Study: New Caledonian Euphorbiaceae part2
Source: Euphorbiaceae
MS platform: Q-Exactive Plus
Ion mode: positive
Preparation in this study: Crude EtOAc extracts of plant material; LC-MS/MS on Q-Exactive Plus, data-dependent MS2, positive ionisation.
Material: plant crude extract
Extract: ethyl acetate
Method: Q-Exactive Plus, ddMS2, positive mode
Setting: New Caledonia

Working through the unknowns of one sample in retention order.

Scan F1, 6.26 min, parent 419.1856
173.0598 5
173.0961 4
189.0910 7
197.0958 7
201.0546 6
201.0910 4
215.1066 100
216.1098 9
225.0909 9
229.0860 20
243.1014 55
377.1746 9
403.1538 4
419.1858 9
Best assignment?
No annotation.

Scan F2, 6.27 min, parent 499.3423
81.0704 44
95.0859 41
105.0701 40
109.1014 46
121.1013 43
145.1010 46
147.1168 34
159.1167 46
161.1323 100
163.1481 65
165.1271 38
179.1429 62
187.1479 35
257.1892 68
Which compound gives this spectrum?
Low-mass fragments fit 163.1481 C12H19+, 161.1323 C12H17+, 159.1167 C12H15+, 145.1010 C11H13+, 109.1014 C8H13+, 105.0701 C8H9+, 95.0859 C7H11+, 81.0704 C6H9+.

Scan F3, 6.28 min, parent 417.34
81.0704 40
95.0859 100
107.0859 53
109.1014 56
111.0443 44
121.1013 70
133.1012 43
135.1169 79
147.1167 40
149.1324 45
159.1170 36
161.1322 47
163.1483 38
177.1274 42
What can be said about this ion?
Low-mass fragments fit 163.1483 C12H19+, 161.1322 C12H17+, 149.1324 C11H17+, 111.0443 C6H7O2+, 109.1014 C8H13+, 107.0859 C8H11+, 95.0859 C7H11+, 81.0704 C6H9+.

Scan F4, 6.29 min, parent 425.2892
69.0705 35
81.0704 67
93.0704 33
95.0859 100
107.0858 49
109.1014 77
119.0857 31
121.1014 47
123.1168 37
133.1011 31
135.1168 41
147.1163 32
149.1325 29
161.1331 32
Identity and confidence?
Low-mass fragments fit 161.1331 C12H17+, 123.1168 C9H15+, 109.1014 C8H13+, 107.0858 C8H11+, 95.0859 C7H11+, 93.0704 C7H9+, 81.0704 C6H9+, 69.0705 C5H9+.

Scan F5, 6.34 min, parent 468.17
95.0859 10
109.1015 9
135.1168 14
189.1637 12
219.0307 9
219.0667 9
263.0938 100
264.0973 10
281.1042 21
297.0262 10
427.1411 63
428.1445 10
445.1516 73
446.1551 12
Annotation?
Low-mass fragments fit 109.1015 C8H13+, 95.0859 C7H11+.

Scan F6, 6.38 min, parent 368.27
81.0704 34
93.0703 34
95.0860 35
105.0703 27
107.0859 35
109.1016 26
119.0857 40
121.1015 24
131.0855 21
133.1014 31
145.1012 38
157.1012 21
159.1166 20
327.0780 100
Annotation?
Low-mass fragments fit 145.1012 C11H13+, 119.0857 C9H11+, 109.1016 C8H13+, 107.0859 C8H11+, 105.0703 C8H9+, 95.0860 C7H11+, 93.0703 C7H9+, 81.0704 C6H9+.

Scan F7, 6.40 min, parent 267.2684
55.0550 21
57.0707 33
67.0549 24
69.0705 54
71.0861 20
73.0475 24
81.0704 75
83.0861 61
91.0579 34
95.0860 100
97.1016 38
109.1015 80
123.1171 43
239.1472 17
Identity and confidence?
Low-mass fragments fit 123.1171 C9H15+, 109.1015 C8H13+, 97.1016 C7H13+, 95.0860 C7H11+, 83.0861 C6H11+, 81.0704 C6H9+, 69.0705 C5H9+, 67.0549 C5H7+.

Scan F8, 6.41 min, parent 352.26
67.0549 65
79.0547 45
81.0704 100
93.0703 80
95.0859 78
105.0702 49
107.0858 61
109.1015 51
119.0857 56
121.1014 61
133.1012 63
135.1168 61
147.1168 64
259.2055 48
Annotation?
Low-mass fragments fit 119.0857 C9H11+, 109.1015 C8H13+, 107.0858 C8H11+, 105.0702 C8H9+, 95.0859 C7H11+, 93.0703 C7H9+, 81.0704 C6H9+, 67.0549 C5H7+.

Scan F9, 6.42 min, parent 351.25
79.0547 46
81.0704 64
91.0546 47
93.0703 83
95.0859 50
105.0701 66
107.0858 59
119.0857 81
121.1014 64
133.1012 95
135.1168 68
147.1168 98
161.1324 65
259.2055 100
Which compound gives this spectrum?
Low-mass fragments fit 119.0857 C9H11+, 107.0858 C8H11+, 105.0701 C8H9+, 95.0859 C7H11+, 93.0703 C7H9+, 91.0546 C7H7+, 81.0704 C6H9+, 79.0547 C6H7+. Commonly read as 91.0546 (benzyl or tropylium), though other structures fit.

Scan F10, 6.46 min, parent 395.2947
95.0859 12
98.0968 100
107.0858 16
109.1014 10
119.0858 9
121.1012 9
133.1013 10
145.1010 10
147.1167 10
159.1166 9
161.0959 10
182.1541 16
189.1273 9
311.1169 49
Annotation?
Low-mass fragments fit 159.1166 C12H15+, 145.1010 C11H13+, 119.0858 C9H11+, 109.1014 C8H13+, 107.0858 C8H11+, 98.0968 C6H12N+, 95.0859 C7H11+.

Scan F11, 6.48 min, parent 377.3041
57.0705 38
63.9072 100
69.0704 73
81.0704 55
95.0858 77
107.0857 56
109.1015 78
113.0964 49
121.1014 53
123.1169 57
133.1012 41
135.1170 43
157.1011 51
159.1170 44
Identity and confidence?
Low-mass fragments fit 157.1011 C12H13+, 123.1169 C9H15+, 113.0964 C7H13O+, 109.1015 C8H13+, 107.0857 C8H11+, 95.0858 C7H11+, 81.0704 C6H9+, 69.0704 C5H9+.

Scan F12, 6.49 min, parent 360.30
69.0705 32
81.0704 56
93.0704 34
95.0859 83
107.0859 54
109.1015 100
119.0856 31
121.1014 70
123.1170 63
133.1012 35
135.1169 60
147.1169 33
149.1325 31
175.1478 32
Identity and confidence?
Low-mass fragments fit 123.1170 C9H15+, 119.0856 C9H11+, 109.1015 C8H13+, 107.0859 C8H11+, 95.0859 C7H11+, 93.0704 C7H9+, 81.0704 C6H9+, 69.0705 C5H9+.

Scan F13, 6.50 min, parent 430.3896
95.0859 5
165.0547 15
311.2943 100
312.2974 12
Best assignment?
Low-mass fragments fit 95.0859 C7H11+.

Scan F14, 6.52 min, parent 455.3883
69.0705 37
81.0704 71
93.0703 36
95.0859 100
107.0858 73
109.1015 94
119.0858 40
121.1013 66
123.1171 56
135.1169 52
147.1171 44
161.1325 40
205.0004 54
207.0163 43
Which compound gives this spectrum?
Low-mass fragments fit 161.1325 C12H17+, 123.1171 C9H15+, 119.0858 C9H11+, 109.1015 C8H13+, 107.0858 C8H11+, 95.0859 C7H11+, 81.0704 C6H9+, 69.0705 C5H9+.

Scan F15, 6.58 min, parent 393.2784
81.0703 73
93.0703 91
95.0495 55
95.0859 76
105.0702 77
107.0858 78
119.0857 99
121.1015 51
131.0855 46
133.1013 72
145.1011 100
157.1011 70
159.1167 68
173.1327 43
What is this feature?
Low-mass fragments fit 157.1011 C12H13+, 145.1011 C11H13+, 119.0857 C9H11+, 107.0858 C8H11+, 105.0702 C8H9+, 95.0859 C7H11+, 93.0703 C7H9+, 81.0703 C6H9+.
